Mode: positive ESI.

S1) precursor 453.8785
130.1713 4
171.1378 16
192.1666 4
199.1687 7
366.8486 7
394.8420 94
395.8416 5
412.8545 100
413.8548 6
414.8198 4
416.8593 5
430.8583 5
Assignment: Likely inorganic or metal-containing ion. Estimated probability 0.80. Observed at 0.2 min.

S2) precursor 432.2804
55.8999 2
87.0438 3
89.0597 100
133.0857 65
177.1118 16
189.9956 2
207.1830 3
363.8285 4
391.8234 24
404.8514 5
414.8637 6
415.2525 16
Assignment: [M+NH4]+ of C18H38O10, probably Nonaethylene glycol, OCCOCCOCCOCCOCCOCCOCCOCCOCCO. Likely class: Organooxygen compounds. Estimated probability 0.86. Observed at 0.2 min.
Annotated peaks: 415.2525 = C18H39O10+; 177.1118 = C8H17O4+ (*CCOCCOCCOCCO); 89.0597 = C4H9O2+ (*CCOCCO)
Candidates for C18H38O10 [M+NH4]+, with the chance of each: Nonaethylene glycol, OCCOCCOCCOCCOCCOCCOCCOCCOCCO (86%); something else (14%)

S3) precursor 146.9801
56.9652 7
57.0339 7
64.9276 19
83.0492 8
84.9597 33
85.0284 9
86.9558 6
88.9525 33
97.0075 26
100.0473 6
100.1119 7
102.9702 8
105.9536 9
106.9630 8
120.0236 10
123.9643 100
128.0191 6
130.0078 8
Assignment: Likely inorganic or metal-containing ion. This scan alone may not settle the call. Estimated probability 0.78. Observed at 0.2 min.

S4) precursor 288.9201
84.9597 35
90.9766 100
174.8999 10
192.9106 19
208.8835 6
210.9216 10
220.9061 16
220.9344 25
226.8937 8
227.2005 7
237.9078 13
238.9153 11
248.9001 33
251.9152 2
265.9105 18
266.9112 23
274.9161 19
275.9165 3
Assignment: Likely inorganic or metal-containing ion. Estimated probability 0.80. Observed at 0.2 min.

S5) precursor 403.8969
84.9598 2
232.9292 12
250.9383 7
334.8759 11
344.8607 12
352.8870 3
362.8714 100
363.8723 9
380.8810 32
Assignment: Likely inorganic or metal-containing ion. Estimated probability 0.80. Observed at 0.2 min.

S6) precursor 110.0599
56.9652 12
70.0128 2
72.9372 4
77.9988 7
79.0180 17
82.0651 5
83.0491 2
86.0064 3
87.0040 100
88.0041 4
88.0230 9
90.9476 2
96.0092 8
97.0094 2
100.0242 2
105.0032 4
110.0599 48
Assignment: Best ion formula, uncertain: C6H8NO+. This scan alone may not settle the call. Much of the strong signal is not assigned to this ion. Observed at 0.2 min.

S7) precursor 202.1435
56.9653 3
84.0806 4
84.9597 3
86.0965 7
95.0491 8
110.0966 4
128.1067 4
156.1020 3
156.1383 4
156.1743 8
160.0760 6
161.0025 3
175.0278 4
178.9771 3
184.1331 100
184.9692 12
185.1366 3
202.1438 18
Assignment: Best ion formula, uncertain: C10H20NO3+. Estimated probability 0.88. Observed at 0.2 min.
Annotated peaks: 202.1438 = C10H20NO3+ (precursor); 184.1331 = C10H18NO2+; 156.1383 = C9H18NO+; 95.0491 = C6H7O+; 86.0965 = C5H12N+; 84.0806 = C5H10N+

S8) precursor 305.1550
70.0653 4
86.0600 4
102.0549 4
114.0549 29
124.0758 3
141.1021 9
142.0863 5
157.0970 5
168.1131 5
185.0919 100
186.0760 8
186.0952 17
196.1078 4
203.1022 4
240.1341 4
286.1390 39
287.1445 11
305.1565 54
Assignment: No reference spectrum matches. No formula scored well. Small ions: 142.0863 C7H12NO2+. Observed at 0.2 min.

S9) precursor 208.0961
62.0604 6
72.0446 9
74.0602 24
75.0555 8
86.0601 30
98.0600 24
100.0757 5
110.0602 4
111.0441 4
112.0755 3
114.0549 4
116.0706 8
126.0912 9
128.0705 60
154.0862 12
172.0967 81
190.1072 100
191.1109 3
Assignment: Composition C11H14NO3+; not identified further. This scan alone may not settle the call. Observed at 0.3 min.

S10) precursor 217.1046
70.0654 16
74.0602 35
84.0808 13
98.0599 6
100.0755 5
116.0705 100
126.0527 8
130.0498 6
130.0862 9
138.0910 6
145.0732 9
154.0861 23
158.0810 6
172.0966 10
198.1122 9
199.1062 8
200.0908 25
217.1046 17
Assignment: Likely inorganic or metal-containing ion. This scan alone may not settle the call. Estimated probability 0.78. Observed at 0.3 min.

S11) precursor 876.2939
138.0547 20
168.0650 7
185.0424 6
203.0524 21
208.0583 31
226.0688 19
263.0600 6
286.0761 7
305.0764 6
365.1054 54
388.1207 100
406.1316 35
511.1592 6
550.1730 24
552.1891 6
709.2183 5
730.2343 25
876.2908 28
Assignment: Ion C32H55NNaO25+, likely [M+Na]+ of C32H55NO25; structure open. Likely class: Organooxygen compounds. Estimated probability 0.95. Observed at 0.3 min.
Annotated peaks: 876.2908 = C32H55NNaO25+ (precursor); 552.1891 = C20H35NNaO15+; 550.1730 = C20H33NNaO15+; 406.1316 = C14H25NNaO11+; 388.1207 = C14H23NNaO10+; 365.1054 = C12H22NaO11+; 286.0761 = C8H16NO10+; 263.0600 = C6H15O11+; 226.0688 = C8H13NNaO5+; 208.0583 = C8H11NNaO4+; 203.0524 = C6H12NaO6+; 185.0424 = C6H10NaO5+; 168.0650 = C8H10NO3+; 138.0547 = C7H8NO2+
Candidates for C32H55NO25 [M+Na]+, with the chance of each: Lacto-N-fucopentaose V, CC(=O)NC1C(OC2C(O)C(CO)OC(OC(C(O)CO)C(OC3OC(C)C(O)C(O)C3O)C(O)C=O)C2O)OC(CO)C(O)C1OC1OC(CO)C(O)C(O)C1O (20%); CC(=O)NC1C(OC2C(O)C(CO)OC(OC3C(CO)OC(O)C(O)C3OC3OC(C)C(O)C(O)C3O)C2O)OC(CO)C(O)C1OC1OC(CO)C(O)C(O)C1O (17%); CC(=O)NC1C(OC2C(O)C(CO)OC(OC3C(CO)OC(O)C(O)C3O)C2O)OC(CO)C(OC2OC(C)C(O)C(O)C2O)C1OC1OC(CO)C(O)C(O)C1O (11%); CC(=O)NC1C(OC2C(O)C(CO)OC(OC3C(CO)OC(OC4OC(C)C(O)C(O)C4O)C(O)C3O)C2O)OC(CO)C(O)C1OC1OC(CO)C(O)C(O)C1O (6%); something else (46%)

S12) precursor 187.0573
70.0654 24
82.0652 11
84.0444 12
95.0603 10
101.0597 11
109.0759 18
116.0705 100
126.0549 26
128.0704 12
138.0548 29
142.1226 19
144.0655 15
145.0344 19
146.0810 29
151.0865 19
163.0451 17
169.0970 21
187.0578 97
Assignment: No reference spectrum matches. No formula scored well. Small ions: 101.0597 C5H9O2+, 95.0603 C5H7N2+, 84.0444 C4H6NO+, 82.0652 C5H8N+. Observed at 0.3 min.

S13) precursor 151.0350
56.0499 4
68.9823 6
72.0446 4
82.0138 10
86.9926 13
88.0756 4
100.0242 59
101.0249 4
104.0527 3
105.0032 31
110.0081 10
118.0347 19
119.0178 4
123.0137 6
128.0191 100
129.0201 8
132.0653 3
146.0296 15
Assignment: Likely magnesium adduct ion: MgC5H7N2O2+. Estimated probability 0.79. Observed at 0.3 min.

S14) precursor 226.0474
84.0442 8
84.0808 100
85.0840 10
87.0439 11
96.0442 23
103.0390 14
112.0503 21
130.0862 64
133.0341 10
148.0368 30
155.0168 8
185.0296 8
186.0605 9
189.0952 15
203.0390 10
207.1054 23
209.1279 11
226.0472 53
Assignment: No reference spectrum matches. Tentative formulas, best first: C6H13NO6P+ (47% of fragment height). Small ions: 130.0862 C6H12NO2+, 112.0503 C4H6N3O+, 103.0390 C4H7O3+, 96.0442 C5H6NO+, 87.0439 C4H7O2+, 84.0808 C5H10N+, 84.0442 C4H6NO+. Possible markers: 84.0808 (lysine or pipecolate immonium). Observed at 0.3 min.

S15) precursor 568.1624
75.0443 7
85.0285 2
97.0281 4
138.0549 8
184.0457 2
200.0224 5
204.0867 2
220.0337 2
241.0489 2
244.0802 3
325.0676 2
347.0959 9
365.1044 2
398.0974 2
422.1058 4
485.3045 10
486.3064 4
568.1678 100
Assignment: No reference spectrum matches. No formula scored well. Losses from the precursor: C6H10O4 to 422.1058. Small ions: 138.0549 C7H8NO2+, 97.0281 C5H5O2+, 85.0285 C4H5O2+, 75.0443 C3H7O2+. Observed at 0.3 min.

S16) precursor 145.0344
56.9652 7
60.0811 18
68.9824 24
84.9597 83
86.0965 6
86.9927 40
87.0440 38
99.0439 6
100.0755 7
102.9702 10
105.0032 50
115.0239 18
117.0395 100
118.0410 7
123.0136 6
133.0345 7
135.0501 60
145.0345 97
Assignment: Likely magnesium adduct ion: MgC4H9O4+. Estimated probability 0.63. Observed at 0.3 min.

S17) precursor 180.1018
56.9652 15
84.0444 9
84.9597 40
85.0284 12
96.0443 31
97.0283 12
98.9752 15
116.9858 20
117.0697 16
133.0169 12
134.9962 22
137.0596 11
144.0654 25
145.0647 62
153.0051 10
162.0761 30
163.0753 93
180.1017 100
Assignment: Tentatively Salsolinol, CC1NCCc2cc(O)c(O)cc21 or a related isomer (C10H13NO2, [M+H]+). Estimated probability 0.56. Observed at 0.3 min.
Annotated peaks: 180.1017 = C10H14NO2+ (precursor); 163.0753 = C10H11O2+; 145.0647 = C10H9O+; 137.0596 = C8H9O2+; 117.0697 = C9H9+; 97.0283 = C5H5O2+; 96.0443 = C5H6NO+; 85.0284 = C4H5O2+; 84.0444 = C4H6NO+
Candidates for C10H13NO2 [M+H]+, with the chance of each: Salsolinol, CC1NCCc2cc(O)c(O)cc21 (35%); ADTN, NC1CCc2cc(O)c(O)cc2C1 (31%); 3-methyl-1,2,3,4-tetrahydroisoquinoline-7,8-diol, CC1Cc2ccc(O)c(O)c2CN1 (4%); something else (30%)

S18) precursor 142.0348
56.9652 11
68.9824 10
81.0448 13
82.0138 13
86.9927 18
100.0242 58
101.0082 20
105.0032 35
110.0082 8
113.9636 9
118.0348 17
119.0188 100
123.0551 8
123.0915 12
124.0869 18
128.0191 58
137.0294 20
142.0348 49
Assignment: Likely magnesium adduct ion: MgC4H8NO3+. Estimated probability 0.70. Observed at 0.3 min.

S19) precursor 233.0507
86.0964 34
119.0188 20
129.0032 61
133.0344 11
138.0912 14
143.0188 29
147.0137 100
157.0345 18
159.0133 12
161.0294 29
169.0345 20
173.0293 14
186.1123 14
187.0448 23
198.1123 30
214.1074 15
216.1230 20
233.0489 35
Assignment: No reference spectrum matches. No formula scored well. Losses from the precursor: CH2O2 to 187.0448, C2H4O2 to 173.0293, CH2O2 + H2O to 169.0345. Observed at 0.3 min.

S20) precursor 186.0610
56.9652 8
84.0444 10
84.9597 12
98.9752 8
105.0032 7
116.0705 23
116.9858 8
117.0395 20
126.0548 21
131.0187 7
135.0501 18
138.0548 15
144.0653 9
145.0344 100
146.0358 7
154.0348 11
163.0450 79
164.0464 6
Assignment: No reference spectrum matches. No formula scored well. Losses from the precursor: CH4O to 154.0348. Small ions: 116.0705 C5H10NO2+. Observed at 0.3 min.

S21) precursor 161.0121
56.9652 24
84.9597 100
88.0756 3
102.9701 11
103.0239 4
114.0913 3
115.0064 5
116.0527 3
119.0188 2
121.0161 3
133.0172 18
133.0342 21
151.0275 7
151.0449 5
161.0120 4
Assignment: Likely metal adduct ion. Estimated probability 0.52. Observed at 0.3 min.

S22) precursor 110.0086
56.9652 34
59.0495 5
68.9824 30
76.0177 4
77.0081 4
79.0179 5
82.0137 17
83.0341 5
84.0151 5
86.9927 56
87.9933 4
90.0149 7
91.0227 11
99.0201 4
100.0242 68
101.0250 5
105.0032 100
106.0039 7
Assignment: Likely magnesium adduct ion: MgC3H4NO2+. Estimated probability 0.82. Observed at 0.3 min.

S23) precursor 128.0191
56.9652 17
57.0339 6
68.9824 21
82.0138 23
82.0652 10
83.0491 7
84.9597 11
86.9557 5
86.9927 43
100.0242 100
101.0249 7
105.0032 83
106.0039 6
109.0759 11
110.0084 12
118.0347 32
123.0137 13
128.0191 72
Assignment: Likely magnesium adduct ion: MgC3H6NO3+. Estimated probability 0.73. Observed at 0.3 min.

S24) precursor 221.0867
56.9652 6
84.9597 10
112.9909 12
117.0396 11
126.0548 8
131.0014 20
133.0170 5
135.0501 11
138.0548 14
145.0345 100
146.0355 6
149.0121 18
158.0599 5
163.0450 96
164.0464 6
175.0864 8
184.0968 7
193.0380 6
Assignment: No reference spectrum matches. No formula scored well. Observed at 0.3 min.

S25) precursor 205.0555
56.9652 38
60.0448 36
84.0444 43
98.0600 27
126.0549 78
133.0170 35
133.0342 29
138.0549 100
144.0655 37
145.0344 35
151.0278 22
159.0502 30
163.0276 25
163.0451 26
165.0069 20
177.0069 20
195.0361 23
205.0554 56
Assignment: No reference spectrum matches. No formula scored well. Losses from the precursor: C2H2O to 163.0451, CH2O2 to 159.0502, C2H4O2 to 145.0344. Observed at 0.3 min.

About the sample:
Source: Homo sapiens
MS platform: Q Exactive
Study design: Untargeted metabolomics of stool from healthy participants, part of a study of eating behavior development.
Clinical group: healthy
Method: C18 RP-UHPLC, Q Exactive, positive mode
Material: stool
Extract: ethanol-water (9:1)
Study: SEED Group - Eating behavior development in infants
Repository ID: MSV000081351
